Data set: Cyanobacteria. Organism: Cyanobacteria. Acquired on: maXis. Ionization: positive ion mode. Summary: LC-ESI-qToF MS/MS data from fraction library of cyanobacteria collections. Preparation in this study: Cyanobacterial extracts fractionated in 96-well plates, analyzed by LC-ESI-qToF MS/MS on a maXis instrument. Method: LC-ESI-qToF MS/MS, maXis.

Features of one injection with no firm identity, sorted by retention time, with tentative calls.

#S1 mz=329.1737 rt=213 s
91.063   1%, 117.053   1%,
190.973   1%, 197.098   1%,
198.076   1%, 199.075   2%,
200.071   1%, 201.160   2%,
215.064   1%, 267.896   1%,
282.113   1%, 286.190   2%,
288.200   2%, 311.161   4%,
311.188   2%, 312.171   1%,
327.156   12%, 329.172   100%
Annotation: Tentative composition C20H25O4+.

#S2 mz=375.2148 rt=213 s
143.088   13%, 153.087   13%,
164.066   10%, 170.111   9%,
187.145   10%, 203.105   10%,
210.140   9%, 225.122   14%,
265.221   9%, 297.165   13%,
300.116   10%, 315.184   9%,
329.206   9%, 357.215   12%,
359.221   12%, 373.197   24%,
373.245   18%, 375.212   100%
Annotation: Tentative composition C22H31O5+. This scan alone may not settle the call.

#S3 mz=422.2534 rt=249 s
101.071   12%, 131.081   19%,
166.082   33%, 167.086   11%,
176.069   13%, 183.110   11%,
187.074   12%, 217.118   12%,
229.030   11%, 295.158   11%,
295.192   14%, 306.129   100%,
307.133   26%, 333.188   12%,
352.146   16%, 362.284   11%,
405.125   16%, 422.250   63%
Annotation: Tentative composition C21H37NNaO6+. This scan alone may not settle the call.
Assigned peaks: m/z 422.250 C21H37NNaO6+ (precursor); m/z 306.129 C14H21NNaO5+ loss of C7H16O; m/z 295.192 C17H27O4+ loss of C4H10NNaO2; m/z 217.118 C12H18NaO2+

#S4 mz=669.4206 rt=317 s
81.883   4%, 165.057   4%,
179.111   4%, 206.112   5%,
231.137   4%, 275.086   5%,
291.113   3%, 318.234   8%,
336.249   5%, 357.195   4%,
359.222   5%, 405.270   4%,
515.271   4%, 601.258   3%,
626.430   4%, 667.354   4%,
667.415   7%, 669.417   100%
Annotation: Tentative composition C34H62NaO11+. Another ion of the same compound would help confirm this.

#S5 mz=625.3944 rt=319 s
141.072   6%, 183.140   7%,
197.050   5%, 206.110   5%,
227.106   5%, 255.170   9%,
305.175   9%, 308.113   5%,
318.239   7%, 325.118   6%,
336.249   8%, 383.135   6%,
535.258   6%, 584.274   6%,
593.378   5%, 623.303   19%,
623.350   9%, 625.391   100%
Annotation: Composition C32H58NaO10+; not identified further. Another ion of the same compound would help confirm this.

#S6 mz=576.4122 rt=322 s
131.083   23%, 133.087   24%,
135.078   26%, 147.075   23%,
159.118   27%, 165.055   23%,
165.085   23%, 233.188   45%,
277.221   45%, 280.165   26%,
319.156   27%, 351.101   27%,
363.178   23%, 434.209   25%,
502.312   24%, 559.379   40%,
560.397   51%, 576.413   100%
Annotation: Composition C30H58NO9+; not identified further. This scan alone may not settle the call.
Assigned peaks: m/z 576.413 C30H58NO9+ (precursor); m/z 559.379 C30H55O9+ loss of NH3; m/z 233.188 C16H25O+; m/z 165.055 C9H9O3+; m/z 159.118 C12H15+; m/z 133.087 C6H13O3+

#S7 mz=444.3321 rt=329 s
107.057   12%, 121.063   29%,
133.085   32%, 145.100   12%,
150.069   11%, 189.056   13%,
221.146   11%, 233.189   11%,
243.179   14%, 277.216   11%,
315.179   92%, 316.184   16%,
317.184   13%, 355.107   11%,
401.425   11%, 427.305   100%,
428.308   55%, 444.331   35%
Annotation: [M+NH4]+ of C24H42O6; best candidate, uncertain: CC(C)(C)CC(C)(C)c1ccc(OCCOCCOCCOCCOCCO)cc1. Likely class: Benzene and substituted derivatives. This scan alone may not settle the call.
Candidates for C24H42O6 [M+NH4]+, with the chance of each: CC(C)(C)CC(C)(C)c1ccc(OCCOCCOCCOCCOCCO)cc1 (67%); CCCCCC(C)(C)c1ccc(OCCOCCOCCOCCOCCO)cc1 (4%); not listed (29%)
Assigned peaks: m/z 444.331 C24H46NO6+ (precursor); m/z 427.305 C24H43O6+ loss of NH3; m/z 315.179 C16H27O6+ loss of C8H19N; m/z 233.189 C16H25O+; m/z 189.056 C11H9O3+; m/z 145.100 C11H13+; m/z 121.063 C8H9O+

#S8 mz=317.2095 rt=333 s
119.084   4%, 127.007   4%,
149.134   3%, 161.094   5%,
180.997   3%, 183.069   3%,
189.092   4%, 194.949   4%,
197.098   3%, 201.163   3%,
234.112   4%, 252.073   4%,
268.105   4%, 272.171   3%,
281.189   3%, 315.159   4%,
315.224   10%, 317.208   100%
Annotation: Tentative composition C20H29O3+. This scan alone may not settle the call.

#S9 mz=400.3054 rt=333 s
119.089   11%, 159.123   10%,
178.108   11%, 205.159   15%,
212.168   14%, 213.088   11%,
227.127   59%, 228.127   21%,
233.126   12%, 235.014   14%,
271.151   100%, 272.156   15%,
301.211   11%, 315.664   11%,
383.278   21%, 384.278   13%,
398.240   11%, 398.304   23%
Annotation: Composition C22H42NO5+; not identified further. This scan alone may not settle the call. Much of the strong signal is not assigned to this ion.

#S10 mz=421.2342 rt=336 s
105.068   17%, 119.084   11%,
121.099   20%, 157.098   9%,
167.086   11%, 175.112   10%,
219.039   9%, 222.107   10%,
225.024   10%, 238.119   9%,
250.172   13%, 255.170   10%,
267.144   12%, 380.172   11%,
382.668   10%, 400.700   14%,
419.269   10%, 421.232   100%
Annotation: Tentative composition C18H39NaO7P+. This scan alone may not settle the call.

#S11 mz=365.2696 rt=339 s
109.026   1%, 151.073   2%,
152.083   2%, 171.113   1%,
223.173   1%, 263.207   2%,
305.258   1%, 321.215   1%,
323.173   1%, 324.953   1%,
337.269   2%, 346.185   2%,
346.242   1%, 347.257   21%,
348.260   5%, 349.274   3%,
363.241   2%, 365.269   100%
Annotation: Tentative composition C22H37O4+. Another ion of the same compound would help confirm this.
Assigned peaks: m/z 365.269 C22H37O4+ (precursor); m/z 347.257 C22H35O3+ loss of H2O

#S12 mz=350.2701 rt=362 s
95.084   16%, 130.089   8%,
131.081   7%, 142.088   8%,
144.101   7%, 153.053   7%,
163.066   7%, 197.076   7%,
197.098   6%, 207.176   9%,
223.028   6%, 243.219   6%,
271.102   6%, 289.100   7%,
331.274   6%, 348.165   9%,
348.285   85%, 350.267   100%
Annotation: Tentative composition C21H36NO3+.

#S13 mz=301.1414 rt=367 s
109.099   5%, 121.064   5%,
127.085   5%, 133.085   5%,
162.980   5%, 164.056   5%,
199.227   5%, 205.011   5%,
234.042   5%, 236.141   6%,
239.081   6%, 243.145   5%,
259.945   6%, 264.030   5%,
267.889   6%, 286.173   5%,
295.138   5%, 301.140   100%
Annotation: Tentative composition C16H22NaO4+. Another ion of the same compound would help confirm this.

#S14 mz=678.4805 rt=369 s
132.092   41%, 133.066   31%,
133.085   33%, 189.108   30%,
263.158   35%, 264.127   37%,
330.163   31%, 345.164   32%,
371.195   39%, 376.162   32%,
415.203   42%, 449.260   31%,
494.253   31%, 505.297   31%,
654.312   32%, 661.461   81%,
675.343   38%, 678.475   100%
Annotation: Tentative composition C35H68NO11+. This scan alone may not settle the call.

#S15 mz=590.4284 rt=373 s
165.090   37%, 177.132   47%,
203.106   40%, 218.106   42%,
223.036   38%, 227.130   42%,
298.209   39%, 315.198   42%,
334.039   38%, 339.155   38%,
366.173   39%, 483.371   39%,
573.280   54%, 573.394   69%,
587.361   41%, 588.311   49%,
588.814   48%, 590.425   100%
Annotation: Tentative composition C31H60NO9+. This scan alone may not settle the call.

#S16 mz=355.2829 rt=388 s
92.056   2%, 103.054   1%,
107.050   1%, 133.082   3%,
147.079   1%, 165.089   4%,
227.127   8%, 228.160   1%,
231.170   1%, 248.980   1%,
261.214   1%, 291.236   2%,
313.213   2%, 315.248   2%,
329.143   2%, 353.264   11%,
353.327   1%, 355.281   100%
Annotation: Tentative composition C21H39O4+. This scan alone may not settle the call.

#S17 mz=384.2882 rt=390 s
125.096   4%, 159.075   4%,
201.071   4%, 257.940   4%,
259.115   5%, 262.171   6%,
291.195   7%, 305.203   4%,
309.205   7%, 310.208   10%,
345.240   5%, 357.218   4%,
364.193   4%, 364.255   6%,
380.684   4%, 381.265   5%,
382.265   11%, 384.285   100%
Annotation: Tentative composition C23H39NNaO2+. Another ion of the same compound would help confirm this.

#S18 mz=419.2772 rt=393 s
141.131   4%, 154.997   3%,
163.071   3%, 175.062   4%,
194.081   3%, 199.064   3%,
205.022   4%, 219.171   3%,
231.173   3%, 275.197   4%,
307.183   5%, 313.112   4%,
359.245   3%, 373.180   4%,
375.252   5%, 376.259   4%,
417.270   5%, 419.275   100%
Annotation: Tentative composition C23H40NaO5+. Another ion of the same compound would help confirm this.

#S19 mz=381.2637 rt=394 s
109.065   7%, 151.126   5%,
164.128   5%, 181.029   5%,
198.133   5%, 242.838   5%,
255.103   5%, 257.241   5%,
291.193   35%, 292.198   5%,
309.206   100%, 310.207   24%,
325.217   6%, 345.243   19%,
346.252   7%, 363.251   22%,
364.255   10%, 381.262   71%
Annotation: Tentative composition C22H37O5+.
Assigned peaks: m/z 381.262 C22H37O5+ (precursor); m/z 363.251 C22H35O4+ loss of H2O; m/z 345.243 C22H33O3+ loss of 2 H2O; m/z 309.206 C18H29O4+ loss of C4H8O; m/z 291.193 C18H27O3+ loss of C4H10O2; m/z 109.065 C7H9O+

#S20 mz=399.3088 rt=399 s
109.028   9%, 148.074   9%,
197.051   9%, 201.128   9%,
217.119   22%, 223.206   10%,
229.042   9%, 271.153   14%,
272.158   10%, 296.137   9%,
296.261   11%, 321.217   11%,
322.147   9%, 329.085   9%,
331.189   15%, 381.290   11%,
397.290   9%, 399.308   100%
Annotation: Tentative composition C21H44NaO5+. Another ion of the same compound would help confirm this.

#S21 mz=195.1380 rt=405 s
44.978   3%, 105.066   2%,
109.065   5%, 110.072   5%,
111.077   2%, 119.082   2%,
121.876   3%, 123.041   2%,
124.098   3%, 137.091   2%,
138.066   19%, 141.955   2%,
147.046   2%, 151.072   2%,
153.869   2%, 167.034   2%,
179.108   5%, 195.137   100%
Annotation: Tentative composition C12H19O2+.
Assigned peaks: m/z 195.137 C12H19O2+ (precursor); m/z 179.108 C11H15O2+ loss of CH4; m/z 109.065 C7H9O+ loss of C5H10O

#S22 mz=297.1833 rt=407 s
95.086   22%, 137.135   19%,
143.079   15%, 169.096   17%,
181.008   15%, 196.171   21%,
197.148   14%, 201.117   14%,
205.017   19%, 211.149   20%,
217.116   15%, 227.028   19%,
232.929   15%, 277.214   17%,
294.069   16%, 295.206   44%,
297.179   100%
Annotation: Tentative composition C18H26NaO2+. Another ion of the same compound would help confirm this.

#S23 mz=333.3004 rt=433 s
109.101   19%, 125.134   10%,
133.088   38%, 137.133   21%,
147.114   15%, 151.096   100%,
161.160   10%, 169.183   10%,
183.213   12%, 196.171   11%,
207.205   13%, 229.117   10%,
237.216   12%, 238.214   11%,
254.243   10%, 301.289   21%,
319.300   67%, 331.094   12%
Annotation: Tentative composition C19H41O4+. This scan alone may not settle the call.
Candidates for C19H40O4 [M+H]+, with the chance of each: 2-[2-(2-tridecoxyethoxy)ethoxy]ethanol, CCCCCCCCCCCCCOCCOCCOCCO (27%); 2-[2-(2-tridecan-5-yloxyethoxy)ethoxy]ethanol, CCCCCCCCC(CCCC)OCCOCCOCCO (3%); 2-[2-(2-tridecan-6-yloxyethoxy)ethoxy]ethanol, CCCCCCCC(CCCCC)OCCOCCOCCO (3%); not listed (67%)
Assigned peaks: m/z 183.213 C13H27+ loss of C6H14O4; m/z 151.096 C6H15O4+ loss of C13H26; m/z 137.133 C10H17+ loss of C9H24O4; m/z 125.134 C9H17+; m/z 109.101 C8H13+

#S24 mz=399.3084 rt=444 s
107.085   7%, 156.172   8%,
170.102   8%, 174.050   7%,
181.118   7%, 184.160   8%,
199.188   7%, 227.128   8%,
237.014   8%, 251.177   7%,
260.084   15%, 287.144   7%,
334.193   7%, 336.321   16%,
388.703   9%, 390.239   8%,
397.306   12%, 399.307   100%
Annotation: Composition C21H44NaO5+; not identified further. Another ion of the same compound would help confirm this.

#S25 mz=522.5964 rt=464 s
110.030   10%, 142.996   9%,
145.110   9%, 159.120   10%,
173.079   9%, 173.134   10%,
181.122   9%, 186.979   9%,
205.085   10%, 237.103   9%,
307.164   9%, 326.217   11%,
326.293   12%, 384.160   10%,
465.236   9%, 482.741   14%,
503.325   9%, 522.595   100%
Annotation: Tentative composition C36H76N+. This scan alone may not settle the call.
